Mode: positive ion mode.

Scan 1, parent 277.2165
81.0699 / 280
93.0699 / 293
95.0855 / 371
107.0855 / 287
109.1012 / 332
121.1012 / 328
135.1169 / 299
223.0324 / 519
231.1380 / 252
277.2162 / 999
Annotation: Low-mass fragments fit 135.1169 C10H15+, 109.1012 C8H13+, 107.0855 C8H11+, 95.0855 C7H11+, 93.0699 C7H9+, 81.0699 C6H9+. RT = 4.9 min

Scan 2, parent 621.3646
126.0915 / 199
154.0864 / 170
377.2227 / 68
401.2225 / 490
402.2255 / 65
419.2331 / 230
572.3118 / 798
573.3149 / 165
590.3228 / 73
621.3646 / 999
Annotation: Low-mass fragments fit 154.0864 C8H12NO2+, 126.0915 C7H12NO+. RT = 4.8 min

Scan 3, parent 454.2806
81.0700 / 459 C6H9+
133.1014 / 384 C10H13+
149.0961 / 502 C10H13O+
159.1170 / 569 C12H15+
177.1275 / 558 C12H17O+
315.1956 / 436
371.2220 / 619 C23H31O4+
389.2324 / 545 C23H33O5+
401.2321 / 900 C24H33O5+
419.2429 / 999 C24H35O6+
Annotation: C24H40NO7+; most likely C24H36O7 as [M+NH4]+. No structure assigned. Estimated probability 0.85. RT = 4.9 min

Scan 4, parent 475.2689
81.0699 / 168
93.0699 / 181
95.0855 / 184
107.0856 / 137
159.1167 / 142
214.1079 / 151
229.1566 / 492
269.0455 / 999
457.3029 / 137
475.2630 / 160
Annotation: The ion is C27H39O7+. A better scan would help confirm this. RT = 5.3 min

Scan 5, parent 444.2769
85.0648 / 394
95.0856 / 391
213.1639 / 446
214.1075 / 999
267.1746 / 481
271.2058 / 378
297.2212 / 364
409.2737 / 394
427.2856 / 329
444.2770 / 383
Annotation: Low-mass fragments fit 95.0856 C7H11+, 85.0648 C5H9O+. RT = 5.2 min

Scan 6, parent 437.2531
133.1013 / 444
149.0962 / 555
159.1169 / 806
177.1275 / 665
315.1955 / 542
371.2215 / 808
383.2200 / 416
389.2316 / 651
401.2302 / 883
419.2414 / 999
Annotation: Neutral losses: H2O to 419.2414. Low-mass fragments fit 159.1169 C12H15+, 149.0962 C10H13O+, 133.1013 C10H13+. RT = 4.9 min

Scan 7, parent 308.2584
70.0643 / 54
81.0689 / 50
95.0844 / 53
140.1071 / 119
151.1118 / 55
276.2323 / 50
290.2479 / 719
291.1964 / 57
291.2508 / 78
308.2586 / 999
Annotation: Neutral losses: H2O to 290.2479. Ranked ion formulas (unconfirmed): C19H34NO2+ (score 0.93, explains 50%). Top candidate: [M+H]+ of C19H33NO2. If C19H34NO2+: fragments: 290.2479 C19H32NO+, 276.2323 C18H30NO+, 151.1118 C10H15O+, 140.1071 C8H14NO+, 70.0643 C4H8N+. RT = 5.2 min

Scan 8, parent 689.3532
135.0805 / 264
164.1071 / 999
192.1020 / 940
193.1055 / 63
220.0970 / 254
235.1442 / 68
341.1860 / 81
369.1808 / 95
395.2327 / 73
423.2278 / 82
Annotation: Low-mass fragments fit 164.1071 C10H14NO+, 135.0805 C9H11O+. RT = 5.3 min

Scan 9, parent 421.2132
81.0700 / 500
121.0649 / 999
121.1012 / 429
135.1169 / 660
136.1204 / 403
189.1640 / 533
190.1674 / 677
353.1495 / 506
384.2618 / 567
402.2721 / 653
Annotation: Neutral losses: C5H8 to 353.1495. Ranked ion formulas (unconfirmed): C22H30FN2O5+ (score 0.83, explains 80%); C25H29N2O4+ (score 0.15, explains 80%). If C22H30FN2O5+: main product ions: 353.1495 C17H22FN2O5+, 189.1640 C14H21+, 135.1169 C10H15+, 121.0649 C8H9O+, 81.0700 C6H9+. RT = 5.2 min

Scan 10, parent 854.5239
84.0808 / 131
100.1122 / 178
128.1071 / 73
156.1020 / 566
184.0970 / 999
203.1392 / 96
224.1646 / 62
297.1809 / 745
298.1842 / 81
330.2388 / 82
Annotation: Low-mass fragments fit 156.1020 C8H14NO2+, 128.1071 C7H14NO+, 100.1122 C6H14N+, 84.0808 C5H10N+. RT = 5.0 min

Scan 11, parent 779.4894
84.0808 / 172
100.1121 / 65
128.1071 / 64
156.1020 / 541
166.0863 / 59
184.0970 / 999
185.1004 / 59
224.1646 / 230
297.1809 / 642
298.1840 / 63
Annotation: Low-mass fragments fit 156.1020 C8H14NO2+, 128.1071 C7H14NO+, 100.1121 C6H14N+, 84.0808 C5H10N+. Often a marker: 84.0808 (lysine or pipecolate immonium); isomers are possible. RT = 5.0 min

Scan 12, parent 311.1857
81.0700 / 582 C6H9+
93.0700 / 500 C7H9+
95.0856 / 606 C7H11+
99.0805 / 511 C6H11O+
107.0856 / 492 C8H11+
121.0649 / 854 C8H9O+
161.0962 / 490 C11H13O+
275.1636 / 569 C17H23O3+
275.1998 / 572
293.2104 / 999
Annotation: Tentative composition C17H27O5+. Estimated probability 0.78. RT = 4.9 min

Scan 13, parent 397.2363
81.0700 / 267 C6H9+
95.0856 / 227 C7H11+
109.1013 / 217 C8H13+
145.1013 / 214 C11H13+
147.1169 / 252 C11H15+
159.1169 / 266 C12H15+
253.1953 / 394 C19H25+
351.2318 / 552 C24H31O2+
379.2269 / 312 C25H31O3+
397.2378 / 999 C25H33O4+ precursor
Annotation: Tentative composition C25H33O4+. Estimated probability 0.79. RT = 5.3 min

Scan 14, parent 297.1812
70.0653 / 130 C4H8N+
81.0700 / 86 C6H9+
84.0808 / 256 C5H10N+
95.0856 / 88 C7H11+
99.0805 / 59 C6H11O+
156.1020 / 578 C8H14NO2+
184.0970 / 821 C9H14NO3+
278.2480 / 999
279.2532 / 265
297.1824 / 189 C15H25N2O4+ precursor
Annotation: Tentative composition C15H25N2O4+. A better scan would help confirm this. Estimated probability 0.75. RT = 5.0 min

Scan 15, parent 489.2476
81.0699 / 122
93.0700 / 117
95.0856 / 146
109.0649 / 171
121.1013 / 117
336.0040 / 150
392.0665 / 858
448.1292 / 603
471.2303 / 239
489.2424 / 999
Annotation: Low-mass fragments fit 109.0649 C7H9O+, 95.0856 C7H11+, 93.0700 C7H9+, 81.0699 C6H9+. RT = 4.8 min

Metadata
Source: Alternaria
MS platform: Q Exactive
This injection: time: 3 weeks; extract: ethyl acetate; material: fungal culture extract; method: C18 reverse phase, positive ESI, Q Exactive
Dataset: Chemical and Genetic Fungal Diversity
